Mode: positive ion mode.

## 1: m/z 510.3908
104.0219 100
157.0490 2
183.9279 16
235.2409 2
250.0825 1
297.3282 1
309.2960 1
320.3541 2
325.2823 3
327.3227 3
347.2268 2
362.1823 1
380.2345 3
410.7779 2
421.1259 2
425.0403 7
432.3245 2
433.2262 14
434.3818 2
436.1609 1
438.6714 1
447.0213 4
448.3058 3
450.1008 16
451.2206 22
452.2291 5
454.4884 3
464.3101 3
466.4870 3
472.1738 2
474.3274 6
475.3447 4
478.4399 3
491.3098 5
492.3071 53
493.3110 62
Best ion formula, uncertain: C26H57NO6P+. A better scan would help confirm this. Retention 600 s.

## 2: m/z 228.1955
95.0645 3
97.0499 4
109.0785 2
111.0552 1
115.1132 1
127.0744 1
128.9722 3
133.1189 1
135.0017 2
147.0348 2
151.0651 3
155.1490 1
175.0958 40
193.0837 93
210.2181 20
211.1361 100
Best ion formula, uncertain: C13H26NO2+. A better scan would help confirm this. Much of the strong signal is not assigned to this ion. Retention 584 s.

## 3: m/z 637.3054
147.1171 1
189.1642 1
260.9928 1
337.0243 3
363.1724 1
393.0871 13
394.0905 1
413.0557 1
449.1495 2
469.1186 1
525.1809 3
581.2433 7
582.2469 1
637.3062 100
Losses from the precursor: C4H8 to 581.2433. By mass alone: 147.1171 C11H15+. Retention 572 s.

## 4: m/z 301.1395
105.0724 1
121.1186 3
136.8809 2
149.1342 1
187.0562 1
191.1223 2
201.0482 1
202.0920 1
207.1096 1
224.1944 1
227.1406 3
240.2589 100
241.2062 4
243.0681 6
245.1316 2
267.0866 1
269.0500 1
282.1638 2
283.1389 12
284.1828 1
Best ion formula, uncertain: C16H22NaO4+. This ion alone may not settle the call. Retention 552 s.

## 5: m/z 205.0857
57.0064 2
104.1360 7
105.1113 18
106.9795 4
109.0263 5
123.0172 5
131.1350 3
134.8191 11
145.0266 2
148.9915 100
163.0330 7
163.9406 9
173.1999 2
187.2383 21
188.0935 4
Best ion formula, uncertain: C12H13O3+. A better scan would help confirm this. Much of the strong signal is not assigned to this ion. Retention 591 s.

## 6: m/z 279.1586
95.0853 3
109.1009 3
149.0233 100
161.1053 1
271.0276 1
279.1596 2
[M+H]+ of C16H22O4; a weak lead is Dibutyl phthalate, CCCCOC(=O)c1ccccc1C(=O)OCCCC or something close to it. Confidence 0.52. Retention 586 s.
Structure candidates for C16H22O4 [M+H]+, most likely first: Dibutyl phthalate, CCCCOC(=O)c1ccccc1C(=O)OCCCC: 0.52 | Diisobutyl phthalate, CC(C)COC(=O)c1ccccc1C(=O)OCC(C)C: 0.07 | MEHP, CCCCC(CC)COC(=O)c1ccccc1C(=O)O: 0.05 | something else: 0.36
Peak assignments: m/z 149.0233 C8H5O3+ | m/z 279.1596 precursor

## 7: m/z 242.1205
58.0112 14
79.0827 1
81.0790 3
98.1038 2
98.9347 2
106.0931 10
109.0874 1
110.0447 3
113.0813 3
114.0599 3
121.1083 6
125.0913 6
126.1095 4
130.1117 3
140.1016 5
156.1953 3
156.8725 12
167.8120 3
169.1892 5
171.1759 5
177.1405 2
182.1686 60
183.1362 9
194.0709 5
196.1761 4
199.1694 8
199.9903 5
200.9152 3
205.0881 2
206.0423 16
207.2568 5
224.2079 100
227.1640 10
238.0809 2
Best ion formula, uncertain: C12H20NO2S+. A better scan would help confirm this. Much of the strong signal is not assigned to this ion. Retention 575 s.

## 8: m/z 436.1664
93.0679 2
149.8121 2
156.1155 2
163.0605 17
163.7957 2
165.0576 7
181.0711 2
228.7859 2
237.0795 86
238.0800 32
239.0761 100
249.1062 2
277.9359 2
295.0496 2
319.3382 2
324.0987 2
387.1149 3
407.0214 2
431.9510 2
Best ion formula, uncertain: C24H23FN3O4+. A better scan would help confirm this. Retention 605 s.

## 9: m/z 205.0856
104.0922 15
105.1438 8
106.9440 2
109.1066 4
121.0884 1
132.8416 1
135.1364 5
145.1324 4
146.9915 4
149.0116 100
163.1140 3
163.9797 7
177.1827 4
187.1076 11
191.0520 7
Best ion formula, uncertain: C12H13O3+. A better scan would help confirm this. Much of the strong signal is not assigned to this ion. Retention 600 s.

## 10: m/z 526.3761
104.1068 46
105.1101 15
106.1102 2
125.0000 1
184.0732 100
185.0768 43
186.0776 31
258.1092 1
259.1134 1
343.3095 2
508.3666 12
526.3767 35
Ion formula C26H55NO7P+; adduct and structure open. What was isolated is the M+2 isotope of that ion. Confidence 0.92. Retention 554 s.

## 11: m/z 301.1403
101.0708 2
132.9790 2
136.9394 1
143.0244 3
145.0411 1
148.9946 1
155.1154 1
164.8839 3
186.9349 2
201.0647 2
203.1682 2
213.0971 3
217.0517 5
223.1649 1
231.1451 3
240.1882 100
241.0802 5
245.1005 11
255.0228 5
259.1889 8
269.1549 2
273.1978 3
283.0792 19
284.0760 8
Best ion formula, uncertain: C16H22NaO4+. A better scan would help confirm this. Retention 605 s.

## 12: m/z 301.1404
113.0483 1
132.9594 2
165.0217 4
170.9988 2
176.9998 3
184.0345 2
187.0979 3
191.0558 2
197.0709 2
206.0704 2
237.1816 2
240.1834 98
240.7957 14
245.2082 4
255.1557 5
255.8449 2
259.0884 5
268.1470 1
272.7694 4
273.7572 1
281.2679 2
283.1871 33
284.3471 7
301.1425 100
Ion formula C16H22NaO4+; adduct and structure open. This ion alone may not settle the call. Retention 585 s.

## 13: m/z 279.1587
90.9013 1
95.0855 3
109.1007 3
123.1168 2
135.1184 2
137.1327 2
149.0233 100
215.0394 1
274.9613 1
[M+H]+ of C16H22O4; a weak lead is Dibutyl phthalate, CCCCOC(=O)c1ccccc1C(=O)OCCCC or something close to it. Confidence 0.52. Retention 567 s.
Structure candidates for C16H22O4 [M+H]+, most likely first: Dibutyl phthalate, CCCCOC(=O)c1ccccc1C(=O)OCCCC: 0.52 | Diisobutyl phthalate, CC(C)COC(=O)c1ccccc1C(=O)OCC(C)C: 0.07 | MEHP, CCCCC(CC)COC(=O)c1ccccc1C(=O)O: 0.05 | something else: 0.36
Peak assignments: m/z 149.0233 C8H5O3+

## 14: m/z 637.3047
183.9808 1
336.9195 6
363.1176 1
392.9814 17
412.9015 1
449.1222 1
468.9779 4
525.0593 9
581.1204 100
Best ion formula, uncertain: C33H51O8P2+. A better scan would help confirm this. Much of the strong signal is not assigned to this ion. Retention 584 s.

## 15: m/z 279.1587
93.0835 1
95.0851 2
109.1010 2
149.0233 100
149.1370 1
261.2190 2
[M+H]+ of C16H22O4; a weak lead is Dibutyl phthalate, CCCCOC(=O)c1ccccc1C(=O)OCCCC or something close to it. Confidence 0.52. Retention 577 s.
Structure candidates for C16H22O4 [M+H]+, most likely first: Dibutyl phthalate, CCCCOC(=O)c1ccccc1C(=O)OCCCC: 0.52 | Diisobutyl phthalate, CC(C)COC(=O)c1ccccc1C(=O)OCC(C)C: 0.07 | MEHP, CCCCC(CC)COC(=O)c1ccccc1C(=O)O: 0.05 | something else: 0.36
Peak assignments: m/z 149.0233 C8H5O3+

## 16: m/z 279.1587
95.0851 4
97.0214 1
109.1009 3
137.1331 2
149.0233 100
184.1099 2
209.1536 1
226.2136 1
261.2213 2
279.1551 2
[M+H]+ of C16H22O4; a weak lead is Dibutyl phthalate, CCCCOC(=O)c1ccccc1C(=O)OCCCC or something close to it. Confidence 0.52. Retention 595 s.
Structure candidates for C16H22O4 [M+H]+, most likely first: Dibutyl phthalate, CCCCOC(=O)c1ccccc1C(=O)OCCCC: 0.52 | Diisobutyl phthalate, CC(C)COC(=O)c1ccccc1C(=O)OCC(C)C: 0.07 | MEHP, CCCCC(CC)COC(=O)c1ccccc1C(=O)O: 0.05 | something else: 0.36
Peak assignments: m/z 95.0851 C7H11+ | m/z 149.0233 C8H5O3+

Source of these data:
Sample origin: Homo sapiens
Mass spectrometer: LTQ Velos ETD
This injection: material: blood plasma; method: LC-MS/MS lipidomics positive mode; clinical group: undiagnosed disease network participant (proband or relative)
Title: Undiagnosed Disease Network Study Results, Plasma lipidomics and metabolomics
